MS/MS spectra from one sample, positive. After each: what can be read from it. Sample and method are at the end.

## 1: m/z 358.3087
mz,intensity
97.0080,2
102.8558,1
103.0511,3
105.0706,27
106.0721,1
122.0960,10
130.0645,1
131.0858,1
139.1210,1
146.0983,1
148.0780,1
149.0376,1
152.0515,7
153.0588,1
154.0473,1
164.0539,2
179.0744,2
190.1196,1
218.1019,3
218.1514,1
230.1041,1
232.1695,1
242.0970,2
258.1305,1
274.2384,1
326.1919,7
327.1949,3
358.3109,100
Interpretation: Ion C24H40NO+, likely [M+H]+ of C24H39NO; structure open. RT = 608 s.
Peaks:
- 358.3109: C24H40NO+ (precursor)
- 232.1695: C15H22NO+
- 130.0645: C9H8N+
- 122.0960: C8H12N+
- 105.0706: C8H9+

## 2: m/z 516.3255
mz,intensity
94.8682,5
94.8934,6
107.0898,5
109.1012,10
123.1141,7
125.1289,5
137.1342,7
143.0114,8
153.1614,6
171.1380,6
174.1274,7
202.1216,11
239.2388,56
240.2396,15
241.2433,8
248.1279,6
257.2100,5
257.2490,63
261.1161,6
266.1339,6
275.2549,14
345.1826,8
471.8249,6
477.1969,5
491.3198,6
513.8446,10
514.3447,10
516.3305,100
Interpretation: Ion formula probably C28H47NNaO6+. A better scan would help confirm this. RT = 611 s.
Peaks:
- 516.3305: C28H47NNaO6+ (precursor)
- 266.1339: C12H21NNaO4+
- 257.2490: C16H33O2+
- 257.2100: C15H29O3+
- 239.2388: C16H31O+
- 171.1380: C10H19O2+
- 137.1342: C10H17+
- 109.1012: C8H13+

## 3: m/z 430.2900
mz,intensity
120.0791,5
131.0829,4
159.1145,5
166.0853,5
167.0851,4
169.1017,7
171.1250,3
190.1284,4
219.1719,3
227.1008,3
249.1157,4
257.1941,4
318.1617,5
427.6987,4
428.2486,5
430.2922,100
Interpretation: Ion C24H41NNaO4+, likely [M+Na]+ of C24H41NO4; structure open. This ion alone may not settle the call. RT = 613 s.
Peaks:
- 430.2922: C24H41NNaO4+ (precursor)
- 169.1017: C13H13+

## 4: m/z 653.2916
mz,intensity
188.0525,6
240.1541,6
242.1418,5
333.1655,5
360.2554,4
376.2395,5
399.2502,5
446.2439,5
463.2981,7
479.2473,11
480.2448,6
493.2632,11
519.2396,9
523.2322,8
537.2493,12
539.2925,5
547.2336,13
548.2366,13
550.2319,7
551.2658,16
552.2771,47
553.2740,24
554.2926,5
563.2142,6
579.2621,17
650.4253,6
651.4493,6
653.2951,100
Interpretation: Ion C37H41N4O7+, likely [M+H]+ of C37H40N4O7; structure open. A better scan would help confirm this. RT = 614 s.
Peaks:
- 653.2951: C37H41N4O7+ (precursor)
- 579.2621: C34H35N4O5+ (loss of C3H6O2)
- 563.2142: C34H31N2O6+ (loss of C3H10N2O)
- 554.2926: C35H40NO5+ (loss of C2HN3O2)
- 553.2740: C34H37N2O5+
- 551.2658: C33H35N4O4+
- 550.2319: C33H32N3O5+
- 548.2366: C30H34N3O7+
- 547.2336: C33H31N4O4+
- 537.2493: C32H33N4O4+
- 376.2395: C24H30N3O+
- 240.1541: C8H22N3O5+

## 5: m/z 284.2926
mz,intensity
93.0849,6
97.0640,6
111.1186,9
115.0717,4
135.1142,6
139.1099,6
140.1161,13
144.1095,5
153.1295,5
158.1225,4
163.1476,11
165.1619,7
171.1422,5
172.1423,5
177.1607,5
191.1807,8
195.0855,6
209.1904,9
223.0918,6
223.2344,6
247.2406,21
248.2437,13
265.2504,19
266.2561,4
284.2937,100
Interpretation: Ion formula probably C18H38NO+. A better scan would help confirm this. RT = 620 s

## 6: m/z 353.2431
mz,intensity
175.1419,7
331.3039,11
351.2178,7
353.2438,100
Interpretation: The ion is C22H34NaO2+. This ion alone may not settle the call. RT = 641 s

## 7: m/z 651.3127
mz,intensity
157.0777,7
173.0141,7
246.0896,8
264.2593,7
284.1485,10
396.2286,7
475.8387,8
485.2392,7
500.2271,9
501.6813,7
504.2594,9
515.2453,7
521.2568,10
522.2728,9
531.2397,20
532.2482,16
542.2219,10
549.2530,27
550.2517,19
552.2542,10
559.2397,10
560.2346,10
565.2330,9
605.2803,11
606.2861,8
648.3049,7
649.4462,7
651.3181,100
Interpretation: Ion C38H43N4O6+, likely [M+H]+ of C38H42N4O6; structure open. A better scan would help confirm this. RT = 642 s.
Peaks:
- 651.3181: C38H43N4O6+ (precursor)
- 605.2803: C36H37N4O5+ (loss of C2H6O)
- 565.2330: C34H33N2O6+ (loss of C4H10N2)
- 552.2542: C33H34N3O5+ (loss of C5H9NO)
- 550.2517: C37H32N3O2+
- 549.2530: C33H33N4O4+
- 531.2397: C33H31N4O3+
- 522.2728: C33H36N3O3+
- 500.2271: C34H30NO3+
- 284.1485: C14H22NO5+
- 157.0777: C10H9N2+

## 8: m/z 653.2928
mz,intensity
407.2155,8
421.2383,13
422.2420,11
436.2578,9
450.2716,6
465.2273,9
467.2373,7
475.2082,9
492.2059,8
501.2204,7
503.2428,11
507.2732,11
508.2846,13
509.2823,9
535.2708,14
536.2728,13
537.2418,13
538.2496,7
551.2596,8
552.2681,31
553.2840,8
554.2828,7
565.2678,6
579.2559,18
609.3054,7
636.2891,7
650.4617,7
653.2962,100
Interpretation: Ion C37H41N4O7+, likely [M+H]+ of C37H40N4O7; structure open. A better scan would help confirm this. RT = 652 s.
Peaks:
- 653.2962: C37H41N4O7+ (precursor)
- 609.3054: C36H41N4O5+ (loss of CO2)
- 553.2840: C33H37N4O4+
- 537.2418: C33H33N2O5+
- 509.2823: C33H37N2O3+
- 501.2204: C33H29N2O3+
- 450.2716: C27H36N3O3+
- 436.2578: C26H34N3O3+
- 422.2420: C25H32N3O3+

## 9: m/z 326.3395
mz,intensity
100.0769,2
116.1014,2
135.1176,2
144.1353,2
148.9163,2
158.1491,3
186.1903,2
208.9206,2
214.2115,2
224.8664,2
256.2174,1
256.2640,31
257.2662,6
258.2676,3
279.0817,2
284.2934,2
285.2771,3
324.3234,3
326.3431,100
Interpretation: [M+H]+ of C21H43NO; probably amylamine-C16:0, CCCCCCCCCCCCCCCC(=O)NCCCCC or a near isomer. A better scan would help confirm this. RT = 663 s.
Peaks:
- 326.3431: C21H44NO+ (precursor)
- 284.2934: C18H38NO+ (loss of C3H6)
- 256.2640: C16H34NO+ (loss of C5H10)
- 135.1176: C10H15+
- 100.0769: C5H10NO+
Possible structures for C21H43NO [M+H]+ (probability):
- amylamine-C16:0, CCCCCCCCCCCCCCCC(=O)NCCCCC (16%)
- not listed (84%)

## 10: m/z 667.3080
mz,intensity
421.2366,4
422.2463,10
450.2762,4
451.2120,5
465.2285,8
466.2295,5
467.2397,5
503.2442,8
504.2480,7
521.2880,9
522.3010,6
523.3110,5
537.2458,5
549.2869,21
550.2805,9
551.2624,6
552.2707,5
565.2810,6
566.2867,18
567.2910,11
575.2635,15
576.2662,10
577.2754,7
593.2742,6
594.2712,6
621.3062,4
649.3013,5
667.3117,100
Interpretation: Ion C38H43N4O7+, likely [M+H]+ of C38H42N4O7; structure open. RT = 670 s.
Peaks:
- 667.3117: C38H43N4O7+ (precursor)
- 649.3013: C38H41N4O6+ (loss of H2O)
- 621.3062: C37H41N4O5+ (loss of CH2O2)
- 593.2742: C35H37N4O5+ (loss of C3H6O2)
- 576.2662: C32H38N3O7+ (loss of C6H5N)
- 575.2635: C35H35N4O4+ (loss of C3H8O3)
- 565.2810: C34H37N4O4+
- 551.2624: C33H35N4O4+
- 550.2805: C32H40NO7+
- 537.2458: C32H33N4O4+
Possible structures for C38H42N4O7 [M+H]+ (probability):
- C=Cc1c(C)c2cc3nc(c4c5nc(cc6[nH]c(cc1[nH]2)c(C)c6CC)C(C)=C5C(=O)OC4(O)C(=O)OCC)C(CCC(=O)OCC)C3C (44%)
- COC(=O)CCC1=C(C)C2=NC1=CC1=NC(=Cc3[nH]c(c(=C(C)O)c3C)=CC3=NC(=C2)C(CCC(=O)OC)=C3C)C(C)=C1CCC(=O)OC (6%)
- CCOC(=O)CC(O)=c1c(C)c2[nH]c1=CC1=NC(=CC3=NC(=CC4=NC(=C2)C(C)=C4CCC(=O)OC)C(CCC(=O)OC)=C3C)C(C)=C1C (4%)
- not listed (46%)

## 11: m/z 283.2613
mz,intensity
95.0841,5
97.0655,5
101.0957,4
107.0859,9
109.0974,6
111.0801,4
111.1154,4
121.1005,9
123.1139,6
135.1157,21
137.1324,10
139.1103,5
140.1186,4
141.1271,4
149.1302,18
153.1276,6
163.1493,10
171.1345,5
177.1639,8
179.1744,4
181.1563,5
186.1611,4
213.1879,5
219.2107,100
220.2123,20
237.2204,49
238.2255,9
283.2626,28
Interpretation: Ion C18H35O2+, likely [M+H]+ of C18H34O2; structure open. Class: Fatty Acyls. RT = 677 s.
Peaks:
- 283.2626: C18H35O2+ (precursor)
- 237.2204: C16H29O+ (loss of C2H6O)
- 219.2107: C16H27+ (loss of C2H8O2)
- 153.1276: C10H17O+
- 139.1103: C9H15O+
- 137.1324: C10H17+
- 135.1157: C10H15+
- 121.1005: C9H13+
- 107.0859: C8H11+
- 97.0655: C6H9O+
- 95.0841: C7H11+

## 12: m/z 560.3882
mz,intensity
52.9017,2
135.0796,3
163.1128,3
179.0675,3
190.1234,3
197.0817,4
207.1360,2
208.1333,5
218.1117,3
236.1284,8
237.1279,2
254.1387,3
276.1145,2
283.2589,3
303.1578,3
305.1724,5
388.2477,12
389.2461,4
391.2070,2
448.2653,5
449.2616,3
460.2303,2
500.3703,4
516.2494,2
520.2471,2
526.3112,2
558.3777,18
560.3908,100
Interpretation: Ion C31H55NNaO6+, likely [M+Na]+ of C31H55NO6; structure open. A better scan would help confirm this. RT = 677 s.
Peaks:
- 560.3908: C31H55NNaO6+ (precursor)
- 500.3703: C29H51NNaO4+ (loss of C2H4O2)
- 448.2653: C23H39NNaO6+
- 391.2070: C20H32NaO6+
- 388.2477: C21H35NNaO4+
- 197.0817: C10H13O4+
- 190.1234: C12H16NO+
- 179.0675: C8H12NaO3+
- 163.1128: C11H15O+

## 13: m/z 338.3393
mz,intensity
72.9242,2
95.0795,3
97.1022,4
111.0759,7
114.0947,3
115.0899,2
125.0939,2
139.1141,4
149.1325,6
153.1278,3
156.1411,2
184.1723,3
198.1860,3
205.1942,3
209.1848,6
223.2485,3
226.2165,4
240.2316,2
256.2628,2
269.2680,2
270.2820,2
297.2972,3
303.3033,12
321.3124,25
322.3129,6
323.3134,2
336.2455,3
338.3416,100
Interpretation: Probably FA 22:1 amide, C22H43NO, as [M+H]+. RT = 688 s.
Peaks:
- 338.3416: C22H44NO+ (precursor)
- 321.3124: C22H41O+ (loss of NH3)
- 303.3033: C22H39+ (loss of H2O + NH3)
- 270.2820: C17H36NO+ (loss of C5H8)
- 256.2628: C16H34NO+ (loss of C6H10)
- 240.2316: C15H30NO+ (loss of C7H14)
- 226.2165: C14H28NO+
- 198.1860: C12H24NO+
- 153.1278: C10H17O+
- 149.1325: C11H17+
- 97.1022: C7H13+

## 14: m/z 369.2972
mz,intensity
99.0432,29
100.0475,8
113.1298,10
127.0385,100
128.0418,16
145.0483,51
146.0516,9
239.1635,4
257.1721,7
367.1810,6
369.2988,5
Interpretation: Ion C22H41O4+, likely [M+H]+ of C22H40O4; structure open. RT = 689 s.
Peaks:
- 369.2988: C22H41O4+ (precursor)
- 257.1721: C14H25O4+
- 239.1635: C14H23O3+
- 145.0483: C6H9O4+
- 127.0385: C6H7O3+
- 99.0432: C5H7O2+

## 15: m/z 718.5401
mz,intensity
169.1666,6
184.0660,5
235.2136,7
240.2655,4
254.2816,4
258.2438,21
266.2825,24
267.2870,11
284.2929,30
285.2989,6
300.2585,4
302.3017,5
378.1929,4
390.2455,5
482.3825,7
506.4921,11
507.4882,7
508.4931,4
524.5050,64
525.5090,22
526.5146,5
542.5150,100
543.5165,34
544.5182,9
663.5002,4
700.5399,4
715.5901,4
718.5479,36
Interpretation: [M+H]+ of C39H75NO10; probably CCCCCCCCCCCCCCCC(O)C(COC1OC(C(=O)O)C(O)C(O)C1O)NC(=O)C(O)CCCCCCCCCCCCC or a near isomer. Class: Sphingolipids. RT = 689 s.
Peaks:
- 718.5479: C39H76NO10+ (precursor)
- 700.5399: C39H74NO9+ (loss of H2O)
- 542.5150: C33H68NO4+
- 524.5050: C33H66NO3+
- 508.4931: C36H62N+
- 507.4882: C37H63+
- 506.4921: C33H64NO2+
- 482.3825: C28H52NO5+
- 284.2929: C18H38NO+
- 266.2825: C18H36N+
- 258.2438: C15H32NO2+
- 254.2816: C17H36N+
Possible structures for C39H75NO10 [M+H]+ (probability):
- CCCCCCCCCCCCCCCC(O)C(COC1OC(C(=O)O)C(O)C(O)C1O)NC(=O)C(O)CCCCCCCCCCCCC (73%)
- not listed (27%)

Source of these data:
Source: Cyanobacteria
Instrument: maXis
Preparation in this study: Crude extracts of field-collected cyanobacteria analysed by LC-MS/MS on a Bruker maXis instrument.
Run details: method: maXis LC-MS/MS; material: field-collected marine cyanobacteria crude extract
Project: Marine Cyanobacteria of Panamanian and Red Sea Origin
